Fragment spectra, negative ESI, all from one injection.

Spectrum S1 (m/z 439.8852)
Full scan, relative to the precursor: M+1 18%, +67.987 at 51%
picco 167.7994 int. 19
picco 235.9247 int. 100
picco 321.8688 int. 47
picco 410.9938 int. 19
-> Likely inorganic or metal-containing ion. (p = 0.65). RT 16.0 min. Energy setting: 25.

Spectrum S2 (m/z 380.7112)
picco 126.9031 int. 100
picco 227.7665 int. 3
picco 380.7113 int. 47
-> Likely inorganic or metal-containing ion. (p = 0.65). RT 20.3 min. Energy setting: 25.

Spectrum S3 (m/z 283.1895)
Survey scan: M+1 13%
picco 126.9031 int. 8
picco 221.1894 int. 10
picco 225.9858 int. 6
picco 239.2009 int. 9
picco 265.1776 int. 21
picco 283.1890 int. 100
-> Ion C16H27O4-, likely [M-H]- of C16H28O4; structure open. RT 13.2 min. Energy setting: 25.

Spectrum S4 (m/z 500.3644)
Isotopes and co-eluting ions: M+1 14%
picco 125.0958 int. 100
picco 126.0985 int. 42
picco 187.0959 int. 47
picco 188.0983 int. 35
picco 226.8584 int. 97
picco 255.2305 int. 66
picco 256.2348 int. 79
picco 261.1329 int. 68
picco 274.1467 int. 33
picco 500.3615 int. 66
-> The ion is C28H51O7-. The selected precursor is its M+1 isotope peak. RT 15.2 min. Energy setting: 25.

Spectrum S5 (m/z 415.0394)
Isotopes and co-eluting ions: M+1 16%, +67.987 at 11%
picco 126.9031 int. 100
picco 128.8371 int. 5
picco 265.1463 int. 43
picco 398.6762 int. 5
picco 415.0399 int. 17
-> Likely inorganic or metal-containing ion. (p = 0.65). RT 19.4 min. Energy setting: 25.

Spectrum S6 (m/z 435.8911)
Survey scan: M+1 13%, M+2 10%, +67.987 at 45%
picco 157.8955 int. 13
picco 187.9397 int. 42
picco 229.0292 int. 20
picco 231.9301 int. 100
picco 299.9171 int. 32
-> Likely inorganic or metal-containing ion. (p = 0.80). RT 11.5 min. Energy setting: 25.

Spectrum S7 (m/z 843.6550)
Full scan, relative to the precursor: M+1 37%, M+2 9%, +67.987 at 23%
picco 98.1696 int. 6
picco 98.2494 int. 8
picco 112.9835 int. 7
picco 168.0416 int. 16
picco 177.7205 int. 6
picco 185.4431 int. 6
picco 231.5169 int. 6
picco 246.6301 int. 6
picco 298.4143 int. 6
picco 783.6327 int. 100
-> Lipid SM 41:2;O2 (C46H91N2O6P, [M+HCOO]-); chains and positions are not fixed. (p = 0.99). RT 12.1 min. Energy setting: 25.
Peak formulas, by exact mass: 168.0416 C4H11NO4P-; 783.6327 C45H88N2O6P-

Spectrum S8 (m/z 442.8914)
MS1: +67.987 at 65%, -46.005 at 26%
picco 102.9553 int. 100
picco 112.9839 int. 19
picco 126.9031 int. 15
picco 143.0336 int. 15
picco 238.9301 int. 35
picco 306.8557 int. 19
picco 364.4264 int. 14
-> Likely inorganic or metal-containing ion. (p = 0.80). RT 11.0 min. Energy setting: 25.

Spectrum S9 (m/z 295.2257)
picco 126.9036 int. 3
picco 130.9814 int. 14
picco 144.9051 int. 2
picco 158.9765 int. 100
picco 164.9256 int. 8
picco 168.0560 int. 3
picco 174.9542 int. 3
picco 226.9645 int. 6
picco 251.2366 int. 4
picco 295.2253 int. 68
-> Likely inorganic or metal-containing ion. (p = 0.80) The spectrum may be mixed. RT 14.1 min. Energy setting: 25.

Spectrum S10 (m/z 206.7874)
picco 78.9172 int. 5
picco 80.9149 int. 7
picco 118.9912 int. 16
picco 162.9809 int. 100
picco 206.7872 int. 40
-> Likely inorganic or metal-containing ion. (p = 0.80) The spectrum may be mixed. RT 21.9 min. Energy setting: 25.

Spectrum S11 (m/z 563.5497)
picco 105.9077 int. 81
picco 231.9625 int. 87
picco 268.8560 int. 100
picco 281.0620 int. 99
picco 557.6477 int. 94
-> Likely inorganic or metal-containing ion. (p = 0.65). RT 19.8 min. Energy setting: 25.

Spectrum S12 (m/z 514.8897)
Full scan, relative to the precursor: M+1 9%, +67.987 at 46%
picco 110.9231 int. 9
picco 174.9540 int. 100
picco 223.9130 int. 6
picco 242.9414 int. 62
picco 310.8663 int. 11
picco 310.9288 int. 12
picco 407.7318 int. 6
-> Likely inorganic or metal-containing ion. (p = 0.80). RT 9.7 min. Energy setting: 25.

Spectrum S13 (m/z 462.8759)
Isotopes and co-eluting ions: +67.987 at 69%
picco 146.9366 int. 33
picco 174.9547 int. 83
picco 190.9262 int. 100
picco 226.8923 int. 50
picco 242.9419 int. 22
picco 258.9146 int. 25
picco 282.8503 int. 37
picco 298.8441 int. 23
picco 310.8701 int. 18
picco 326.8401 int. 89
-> Likely inorganic or metal-containing ion. (p = 0.80). RT 24.0 min. Energy setting: 25.

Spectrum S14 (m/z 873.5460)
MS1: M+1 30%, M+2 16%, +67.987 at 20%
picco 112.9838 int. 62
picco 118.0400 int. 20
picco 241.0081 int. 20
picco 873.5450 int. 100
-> The ion is C46H82O13P-. A better scan would help confirm this. RT 9.3 min. Energy setting: 25.

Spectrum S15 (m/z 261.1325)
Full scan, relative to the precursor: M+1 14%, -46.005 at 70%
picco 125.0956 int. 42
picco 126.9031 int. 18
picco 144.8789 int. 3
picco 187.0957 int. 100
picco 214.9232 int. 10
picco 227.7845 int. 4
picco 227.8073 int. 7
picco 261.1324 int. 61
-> Formula candidates: C12H21O6- 0.83. Under C12H21O6-: assigned ions: 187.0957 C9H15O4-, 125.0956 C8H13O-. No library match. RT 11.5 min. Energy setting: 25.

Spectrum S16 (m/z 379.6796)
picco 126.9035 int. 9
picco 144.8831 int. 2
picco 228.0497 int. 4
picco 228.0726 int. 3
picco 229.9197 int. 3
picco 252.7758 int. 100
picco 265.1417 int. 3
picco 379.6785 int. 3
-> Likely inorganic or metal-containing ion. (p = 0.65). RT 19.4 min. Energy setting: 25.

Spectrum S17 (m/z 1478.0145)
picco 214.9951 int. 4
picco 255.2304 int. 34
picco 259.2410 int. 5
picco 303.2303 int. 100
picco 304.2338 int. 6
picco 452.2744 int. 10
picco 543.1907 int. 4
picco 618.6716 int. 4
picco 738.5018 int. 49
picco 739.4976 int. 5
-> Ion formula probably C82H147N2O16P2-. Another ion of the same compound would help confirm this. (p = 0.79). RT 9.4 min. Energy setting: 25.
Peak formulas, by exact mass: 214.9951 C4H8O8P-; 255.2304 C16H31O2-; 259.2410 C19H31-; 303.2303 C20H31O2-; 452.2744 C21H43NO7P-

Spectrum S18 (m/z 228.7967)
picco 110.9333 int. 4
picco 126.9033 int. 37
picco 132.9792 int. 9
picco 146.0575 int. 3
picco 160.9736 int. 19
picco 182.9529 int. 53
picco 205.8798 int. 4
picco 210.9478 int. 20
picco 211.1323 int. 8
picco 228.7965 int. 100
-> Likely inorganic or metal-containing ion. (p = 0.80) The spectrum may be mixed. RT 22.0 min. Energy setting: 25.

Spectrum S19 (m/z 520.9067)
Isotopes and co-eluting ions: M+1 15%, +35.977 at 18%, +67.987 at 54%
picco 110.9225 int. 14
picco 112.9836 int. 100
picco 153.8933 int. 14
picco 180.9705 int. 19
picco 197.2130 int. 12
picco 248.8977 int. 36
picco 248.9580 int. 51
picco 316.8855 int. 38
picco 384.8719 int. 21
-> Likely inorganic or metal-containing ion. (p = 0.80). RT 9.7 min. Energy setting: 25.

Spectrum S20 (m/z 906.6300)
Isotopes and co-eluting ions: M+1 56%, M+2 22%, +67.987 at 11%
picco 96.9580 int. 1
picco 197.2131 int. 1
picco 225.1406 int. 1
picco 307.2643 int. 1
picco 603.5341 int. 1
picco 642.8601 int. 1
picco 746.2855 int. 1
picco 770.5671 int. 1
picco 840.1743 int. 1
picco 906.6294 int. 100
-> Ion formula probably C48H92NO12S-. RT 11.8 min. Energy setting: 25.

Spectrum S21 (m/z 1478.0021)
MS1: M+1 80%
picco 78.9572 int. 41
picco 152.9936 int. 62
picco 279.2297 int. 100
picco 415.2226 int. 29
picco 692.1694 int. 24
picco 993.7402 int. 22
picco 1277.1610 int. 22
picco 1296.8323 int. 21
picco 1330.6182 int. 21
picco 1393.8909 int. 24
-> Ion formula probably C83H147O17P2-. (p = 0.56). RT 16.1 min. Energy setting: 25.
Peak formulas, by exact mass: 152.9936 C3H6O5P-; 279.2297 C18H31O2-; 415.2226 C21H36O6P-

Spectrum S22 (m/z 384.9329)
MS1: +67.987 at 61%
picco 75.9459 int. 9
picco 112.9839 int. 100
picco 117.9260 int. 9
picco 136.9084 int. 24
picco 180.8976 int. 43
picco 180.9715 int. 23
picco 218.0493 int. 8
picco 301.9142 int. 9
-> Likely inorganic or metal-containing ion. (p = 0.80). RT 18.0 min. Energy setting: 25.

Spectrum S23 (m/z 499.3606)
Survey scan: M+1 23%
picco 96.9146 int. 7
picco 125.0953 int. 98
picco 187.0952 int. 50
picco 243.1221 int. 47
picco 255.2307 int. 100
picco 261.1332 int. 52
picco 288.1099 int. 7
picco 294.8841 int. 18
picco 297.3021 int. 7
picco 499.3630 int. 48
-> Formula candidates: C22H52N4O6P- 0.47. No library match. RT 10.7 min. Energy setting: 25.

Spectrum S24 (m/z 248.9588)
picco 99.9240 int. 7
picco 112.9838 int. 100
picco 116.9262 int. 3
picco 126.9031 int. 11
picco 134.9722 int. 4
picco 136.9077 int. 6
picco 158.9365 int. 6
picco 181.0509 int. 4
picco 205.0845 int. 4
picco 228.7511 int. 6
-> Likely inorganic or metal-containing ion. (p = 0.65) The spectrum may be mixed. RT 19.4 min. Energy setting: 25.

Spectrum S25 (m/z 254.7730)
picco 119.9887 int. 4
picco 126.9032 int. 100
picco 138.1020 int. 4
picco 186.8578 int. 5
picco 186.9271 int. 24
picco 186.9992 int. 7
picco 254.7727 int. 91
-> Likely inorganic or metal-containing ion. (p = 0.80) The spectrum may be mixed. RT 17.8 min. Energy setting: 25.

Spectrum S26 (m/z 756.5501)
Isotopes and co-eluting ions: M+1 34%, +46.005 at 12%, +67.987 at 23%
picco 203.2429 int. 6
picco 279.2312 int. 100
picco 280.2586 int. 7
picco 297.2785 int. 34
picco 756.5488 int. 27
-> Ion C42H79NO8P-, likely [M-H]- of C42H80NO8P; structure open. Class: Glycerophospholipids. (p = 0.85). RT 11.4 min. Energy setting: 25.
Peak formulas, by exact mass: 279.2312 C18H31O2-; 297.2785 C19H37O2-; 756.5488 C42H79NO8P- precursor

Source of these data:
Species: Mus musculus
MS platform: Thermo Q Exactive Plus Orbitrap
Run details: material: liver; time: 16 weeks; genotype: LBP overexpression knock-in (LBP KI/KI); method: negative mode, reversed phase C18; treatment: normal diet; chromatography: Reversed phase; ACQUITY UPLC CSH C18 (100 x 2.1mm,1.7um)
Study: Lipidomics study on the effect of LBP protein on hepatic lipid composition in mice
